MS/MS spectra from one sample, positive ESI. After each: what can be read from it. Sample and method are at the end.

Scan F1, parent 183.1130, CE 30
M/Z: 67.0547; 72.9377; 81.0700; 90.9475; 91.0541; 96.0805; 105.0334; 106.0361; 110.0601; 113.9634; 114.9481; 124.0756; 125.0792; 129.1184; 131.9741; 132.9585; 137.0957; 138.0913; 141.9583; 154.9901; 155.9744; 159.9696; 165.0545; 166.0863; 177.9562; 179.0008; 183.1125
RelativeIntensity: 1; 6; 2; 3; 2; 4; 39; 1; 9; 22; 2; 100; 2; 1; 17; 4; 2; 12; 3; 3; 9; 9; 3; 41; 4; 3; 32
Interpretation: Tentative composition C9H15N2O2+. Observed at 5.1 min.
Fragment ions: 183.1125 = C9H15N2O2+ precursor | 166.0863 = C9H12NO2+ loss of NH3 | 138.0913 = C8H12NO+ loss of CH3NO | 124.0756 = C7H10NO+ loss of C2H5NO | 110.0601 = C6H8NO+ loss of C3H7NO | 105.0334 = C7H5O+ loss of C2H10N2O

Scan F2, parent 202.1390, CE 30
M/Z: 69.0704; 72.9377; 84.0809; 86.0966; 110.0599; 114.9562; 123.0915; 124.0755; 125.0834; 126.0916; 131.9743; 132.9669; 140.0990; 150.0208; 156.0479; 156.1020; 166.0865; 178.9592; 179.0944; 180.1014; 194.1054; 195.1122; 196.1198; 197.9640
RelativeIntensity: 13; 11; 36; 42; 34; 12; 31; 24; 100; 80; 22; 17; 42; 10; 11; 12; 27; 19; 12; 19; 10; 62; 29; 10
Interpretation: Low-mass fragments fit 86.0966 C5H12N+, 84.0809 C5H10N+, 69.0704 C5H9+. No confident formula. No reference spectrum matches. Observed at 5.2 min.

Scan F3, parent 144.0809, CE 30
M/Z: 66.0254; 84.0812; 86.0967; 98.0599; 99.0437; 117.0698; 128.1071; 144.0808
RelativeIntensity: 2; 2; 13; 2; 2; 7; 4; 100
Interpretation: The ion is C10H10N+. A better scan would help confirm this. Observed at 5.2 min.

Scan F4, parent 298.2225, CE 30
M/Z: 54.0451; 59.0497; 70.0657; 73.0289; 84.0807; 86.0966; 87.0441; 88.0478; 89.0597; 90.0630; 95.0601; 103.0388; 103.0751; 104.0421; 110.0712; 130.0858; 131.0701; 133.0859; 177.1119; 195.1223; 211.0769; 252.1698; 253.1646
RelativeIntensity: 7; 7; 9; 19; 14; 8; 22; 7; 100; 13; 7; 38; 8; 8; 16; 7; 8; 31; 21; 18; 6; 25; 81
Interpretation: Tentative composition C13H32NO6+. Observed at 5.2 min.
Fragment ions: 253.1646 = C11H25O6+ loss of C2H7N | 195.1223 = C8H19O5+ | 133.0859 = C6H13O3+ | 131.0701 = C6H11O3+ | 103.0751 = C5H11O2+ | 103.0388 = C4H7O3+ | 89.0597 = C4H9O2+ | 87.0441 = C4H7O2+ | 73.0289 = C3H5O2+ | 59.0497 = C3H7O+
Possible structures for C13H28O6 [M+NH4]+ (probability): 1,1-diethoxy-2-[2-[2-(2-methoxyethoxy)ethoxy]ethoxy]ethane, CCOC(COCCOCCOCCOC)OCC 12% | something else 88%

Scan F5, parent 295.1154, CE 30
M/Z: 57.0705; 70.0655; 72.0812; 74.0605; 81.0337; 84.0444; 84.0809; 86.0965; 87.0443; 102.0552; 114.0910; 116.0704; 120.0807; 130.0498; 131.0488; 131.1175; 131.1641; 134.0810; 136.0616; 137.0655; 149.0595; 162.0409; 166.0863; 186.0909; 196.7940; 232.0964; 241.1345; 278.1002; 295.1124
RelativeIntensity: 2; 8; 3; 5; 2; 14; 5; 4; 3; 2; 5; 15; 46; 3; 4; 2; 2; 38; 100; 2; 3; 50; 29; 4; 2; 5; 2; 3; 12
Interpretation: Tentative composition C11H15N6O4+. The spectrum may be mixed. Observed at 5.2 min.
Fragment ions: 295.1124 = C11H15N6O4+ precursor | 162.0409 = C6H4N5O+ | 136.0616 = C5H6N5+ | 134.0810 = C5H12NO3+ | 120.0807 = C8H10N+ | 116.0704 = C5H10NO2+ | 114.0910 = C6H12NO+ | 86.0965 = C5H12N+ | 84.0809 = C5H10N+ | 84.0444 = C4H6NO+ | 74.0605 = C3H8NO+ | 70.0655 = C4H8N+

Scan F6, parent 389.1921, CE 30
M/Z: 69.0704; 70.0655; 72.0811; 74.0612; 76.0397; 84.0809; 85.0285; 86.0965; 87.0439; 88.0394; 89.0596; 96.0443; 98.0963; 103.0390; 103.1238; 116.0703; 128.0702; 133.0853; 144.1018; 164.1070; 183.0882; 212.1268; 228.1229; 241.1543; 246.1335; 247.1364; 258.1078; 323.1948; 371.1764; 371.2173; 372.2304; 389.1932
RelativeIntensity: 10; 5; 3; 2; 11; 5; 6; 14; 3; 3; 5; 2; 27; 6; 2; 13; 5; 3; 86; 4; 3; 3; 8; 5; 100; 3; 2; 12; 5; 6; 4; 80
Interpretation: Low-mass fragments fit 144.1018 C7H14NO2+, 116.0703 C5H10NO2+, 103.0390 C4H7O3+, 98.0963 C6H12N+, 89.0596 C4H9O2+, 86.0965 C5H12N+, 85.0285 C4H5O2+, 76.0397 C2H6NO2+, 69.0704 C5H9+. Ranked ion formulas (unconfirmed): C17H29N2O8+ (91% of fragment height). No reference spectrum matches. Observed at 5.2 min.

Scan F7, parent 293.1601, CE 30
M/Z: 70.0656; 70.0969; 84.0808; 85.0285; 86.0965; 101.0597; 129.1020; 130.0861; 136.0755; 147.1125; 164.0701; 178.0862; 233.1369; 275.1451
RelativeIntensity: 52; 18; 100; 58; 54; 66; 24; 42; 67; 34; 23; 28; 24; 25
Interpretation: Ranked ion formulas (unconfirmed): C14H21N4O3+ (84% of fragment height). Top candidate: [M+H]+ of C14H20N4O3. Under C14H21N4O3+: fragment formulas: 178.0862 C10H12NO2+, 164.0701 C9H10NO2+, 147.1125 C6H15N2O2+, 136.0755 C8H10NO+, 130.0861 C6H12NO2+, 129.1020 C6H13N2O+, 101.0597 C5H9O2+, 86.0965 C5H12N+, 85.0285 C4H5O2+, 84.0808 C5H10N+, 70.0656 C4H8N+. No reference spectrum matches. Observed at 5.2 min.

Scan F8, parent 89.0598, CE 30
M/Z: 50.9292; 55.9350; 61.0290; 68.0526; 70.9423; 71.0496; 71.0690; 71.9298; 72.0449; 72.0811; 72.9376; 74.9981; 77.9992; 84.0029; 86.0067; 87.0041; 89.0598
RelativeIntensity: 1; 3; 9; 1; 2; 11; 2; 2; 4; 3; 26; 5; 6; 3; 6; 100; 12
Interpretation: The ion is C4H9O2+. A better scan would help confirm this. Some main peaks are unassigned, so the spectrum may be mixed. Observed at 5.2 min.

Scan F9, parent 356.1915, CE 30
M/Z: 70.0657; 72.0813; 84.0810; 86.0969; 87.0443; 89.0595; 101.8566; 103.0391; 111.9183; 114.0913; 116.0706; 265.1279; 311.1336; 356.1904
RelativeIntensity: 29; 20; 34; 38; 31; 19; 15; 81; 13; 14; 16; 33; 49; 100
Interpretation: The ion is C14H30NO9+. Class: Carboxylic acids and derivatives. A better scan would help confirm this. Observed at 5.2 min.
Fragment ions: 356.1904 = C14H30NO9+ precursor | 311.1336 = C12H23O9+ loss of C2H7N | 265.1279 = C11H21O7+ loss of C3H9NO2 | 103.0391 = C4H7O3+ | 89.0595 = C4H9O2+ | 87.0443 = C4H7O2+

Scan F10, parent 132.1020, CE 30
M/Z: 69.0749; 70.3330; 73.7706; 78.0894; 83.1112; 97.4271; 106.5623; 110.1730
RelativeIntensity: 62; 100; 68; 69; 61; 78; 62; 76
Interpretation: The ion is C6H14NO2+. Some main peaks are unassigned, so the spectrum may be mixed. Observed at 5.3 min.

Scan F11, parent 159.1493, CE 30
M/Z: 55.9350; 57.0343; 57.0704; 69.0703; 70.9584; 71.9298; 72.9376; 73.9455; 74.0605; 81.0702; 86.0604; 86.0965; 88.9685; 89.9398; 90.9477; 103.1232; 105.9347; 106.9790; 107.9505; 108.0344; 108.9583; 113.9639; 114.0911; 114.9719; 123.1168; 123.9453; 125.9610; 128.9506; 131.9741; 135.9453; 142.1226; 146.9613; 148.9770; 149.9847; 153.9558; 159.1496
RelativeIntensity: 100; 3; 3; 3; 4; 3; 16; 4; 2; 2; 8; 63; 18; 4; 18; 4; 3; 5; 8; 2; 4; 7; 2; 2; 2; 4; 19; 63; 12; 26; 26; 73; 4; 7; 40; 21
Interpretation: [M+H]+ of C8H18N2O, probably C3:0 Cadaverine, CCC(=O)NCCCCCN. Some main peaks are unassigned, so the spectrum may be mixed. The spectrum may be mixed. Observed at 5.3 min.

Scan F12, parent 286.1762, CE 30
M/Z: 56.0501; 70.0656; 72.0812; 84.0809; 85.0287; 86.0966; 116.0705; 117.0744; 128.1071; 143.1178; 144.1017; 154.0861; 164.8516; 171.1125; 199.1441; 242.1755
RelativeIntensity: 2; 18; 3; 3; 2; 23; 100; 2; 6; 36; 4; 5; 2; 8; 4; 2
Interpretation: Tentatively Ala-Val-Pro, CC(N)C(=O)NC(C(=O)N1CCCC1C(=O)O)C(C)C or a related isomer (C13H23N3O4, [M+H]+). Class: Carboxylic acids and derivatives. Observed at 5.3 min.
Fragment ions: 199.1441 = C10H19N2O2+ loss of C3H5NO2 | 171.1125 = C8H15N2O2+ | 154.0861 = C8H12NO2+ | 143.1178 = C7H15N2O+ | 128.1071 = C7H14NO+ | 116.0705 = C5H10NO2+ | 86.0966 = C5H12N+ | 70.0656 = C4H8N+
Possible structures for C13H23N3O4 [M+H]+ (probability): Ala-Val-Pro, CC(N)C(=O)NC(C(=O)N1CCCC1C(=O)O)C(C)C 51% | Val-Ala-Pro, CC(NC(=O)C(N)C(C)C)C(=O)N1CCCC1C(=O)O 4% | CC(C)CC(N)C(=O)NCC(=O)N1CCCC1C(=O)O 4% | something else 41%

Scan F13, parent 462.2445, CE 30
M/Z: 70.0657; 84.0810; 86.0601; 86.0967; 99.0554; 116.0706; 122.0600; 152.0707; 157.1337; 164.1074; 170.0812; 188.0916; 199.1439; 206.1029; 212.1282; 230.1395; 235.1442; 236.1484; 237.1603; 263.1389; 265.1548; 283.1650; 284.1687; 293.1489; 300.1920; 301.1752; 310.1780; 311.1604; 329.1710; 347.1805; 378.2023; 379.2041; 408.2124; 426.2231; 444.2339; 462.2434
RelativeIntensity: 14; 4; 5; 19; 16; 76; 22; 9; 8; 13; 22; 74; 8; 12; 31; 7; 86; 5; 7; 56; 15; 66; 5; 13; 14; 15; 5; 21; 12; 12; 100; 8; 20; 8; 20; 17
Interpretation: Ion C20H36N3O9+, likely [M+H]+ of C20H35N3O9; structure open. Observed at 5.3 min.
Fragment ions: 462.2434 = C20H36N3O9+ precursor | 444.2339 = C20H34N3O8+ loss of H2O | 426.2231 = C20H32N3O7+ loss of 2 H2O | 408.2124 = C20H30N3O6+ loss of 3 H2O | 378.2023 = C19H28N3O5+ loss of CH8O4 | 347.1805 = C15H27N2O7+ | 329.1710 = C15H25N2O6+ | 311.1604 = C15H23N2O5+ | 301.1752 = C14H25N2O5+ | 300.1920 = C14H26N3O4+ | 283.1650 = C14H23N2O4+ | 265.1548 = C14H21N2O3+ | 237.1603 = C13H21N2O2+ | 235.1442 = C13H19N2O2+ | 230.1395 = C11H20NO4+ | 212.1282 = C11H18NO3+ | 206.1029 = C8H16NO5+ | 199.1439 = C10H19N2O2+ | 188.0916 = C8H14NO4+ | 170.0812 = C8H12NO3+ | 164.1074 = C10H14NO+ | 157.1337 = C8H17N2O+ | 152.0707 = C8H10NO2+ | 122.0600 = C7H8NO+ | 116.0706 = C5H10NO2+ | 99.0554 = C4H7N2O+ | 86.0967 = C5H12N+ | 86.0601 = C4H8NO+ | 84.0810 = C5H10N+ | 70.0657 = C4H8N+
Possible structures for C20H35N3O9 [M+H]+ (probability): CC(C)CC(NC(=O)C(C)NCC(=O)C(O)C(O)C(O)CO)C(=O)N1CCCC1C(=O)O (in silico) 7% | CCC(C)C(NC(=O)C(C)NCC(=O)C(O)C(O)C(O)CO)C(=O)N1CCCC1C(=O)O (in silico) 5% | something else 88%

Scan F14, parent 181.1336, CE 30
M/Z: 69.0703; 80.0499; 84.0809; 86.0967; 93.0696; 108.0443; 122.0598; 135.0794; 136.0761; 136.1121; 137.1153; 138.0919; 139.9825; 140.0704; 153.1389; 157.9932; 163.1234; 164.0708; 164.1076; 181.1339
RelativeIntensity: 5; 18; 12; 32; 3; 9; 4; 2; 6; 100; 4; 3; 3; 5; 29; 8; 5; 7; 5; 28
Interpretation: Ion C10H17N2O+, likely [M+H]+ of C10H16N2O; structure open. Observed at 5.3 min.
Fragment ions: 181.1339 = C10H17N2O+ precursor | 164.1076 = C10H14NO+ loss of NH3 | 163.1234 = C10H15N2+ loss of H2O | 153.1389 = C9H17N2+ loss of CO | 136.1121 = C9H14N+ loss of CH3NO | 136.0761 = C8H10NO+ loss of C2H7N | 108.0443 = C6H6NO+ loss of C4H11N | 86.0967 = C5H12N+ loss of C5H5NO | 84.0809 = C5H10N+ loss of C5H7NO | 80.0499 = C5H6N+ | 69.0703 = C5H9+
Possible structures for C10H16N2O [M+H]+ (probability): NCCCCCn1cccc1C=O (in silico) 19% | something else 81%

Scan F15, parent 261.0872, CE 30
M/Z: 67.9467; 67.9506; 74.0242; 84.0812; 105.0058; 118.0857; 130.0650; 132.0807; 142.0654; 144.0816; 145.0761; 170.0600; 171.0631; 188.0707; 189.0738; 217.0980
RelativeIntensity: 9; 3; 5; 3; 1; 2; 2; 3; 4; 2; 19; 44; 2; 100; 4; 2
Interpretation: [M+H]+ of C13H12N2O4, probably O=C(O)C1Cc2c([nH]c3ccccc23)C(C(=O)O)N1. Observed at 5.3 min.
Fragment ions: 188.0707 = C11H10NO2+ loss of C2H3NO2 | 170.0600 = C11H8NO+ loss of C2H5NO3 | 145.0761 = C9H9N2+ | 142.0654 = C10H8N+ | 74.0242 = C2H4NO2+
Possible structures for C13H12N2O4 [M+H]+ (probability): O=C(O)C1Cc2c([nH]c3ccccc23)C(C(=O)O)N1 72% | something else 28%

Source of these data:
MS platform: Thermo Scientific Q Exactive Plus
